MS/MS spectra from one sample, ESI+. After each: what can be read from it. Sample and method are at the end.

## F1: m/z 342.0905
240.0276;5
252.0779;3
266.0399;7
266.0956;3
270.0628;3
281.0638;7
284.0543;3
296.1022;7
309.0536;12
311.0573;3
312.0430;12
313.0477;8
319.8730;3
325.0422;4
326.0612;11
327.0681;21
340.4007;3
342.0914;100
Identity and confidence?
Tentative formulas, best first: C17H16N3O3S+ (66% of fragment height). RT = 7.5 min

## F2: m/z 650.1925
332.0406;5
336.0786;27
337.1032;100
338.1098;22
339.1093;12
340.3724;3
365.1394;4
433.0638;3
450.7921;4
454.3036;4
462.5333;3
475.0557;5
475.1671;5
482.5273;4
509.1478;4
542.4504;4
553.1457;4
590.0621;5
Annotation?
Tentative formulas, best first: C26H36NO18+ (69% of fragment height). RT = 3.3 min

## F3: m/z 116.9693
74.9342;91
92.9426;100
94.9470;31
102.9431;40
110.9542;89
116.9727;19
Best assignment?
Reads as inorganic or metal-containing ion. A better scan would help confirm this. RT = 6.5 min

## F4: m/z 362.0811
134.1477;6
135.0530;61 "C7H7N2O+"
136.0507;18
168.0640;14 "C8H10NO3+"
169.0654;7
180.0704;6
181.0718;67
192.0310;5 "C6H10NO4S+"
198.0766;31
210.0229;8
228.0314;100 "C9H10NO4S+"
229.0163;6 "C9H9O5S+"
230.0369;7
277.9914;6
295.0942;6
299.8005;5
337.1136;6
360.2050;6
Best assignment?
Likely formula C16H15N3O5S ([M+H]+, ion C16H16N3O5S+). Class: Benzimidazoles. RT = 2.2 min.
Possible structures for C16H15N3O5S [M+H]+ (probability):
- COc1c(C(=O)O)cnc(CS(=O)c2nc3ccc(O)cc3[nH]2)c1C (in silico) 0.12
- COc1c(C)cnc(CS(=O)c2nc3ccc(O)cc3[nH]2)c1C(=O)O (in silico) 0.05
- not listed 0.83

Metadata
Sample origin: Homo sapiens
MS platform: maXis
Material: urine
Clinical group: healthy
Project: DrugMetabolism
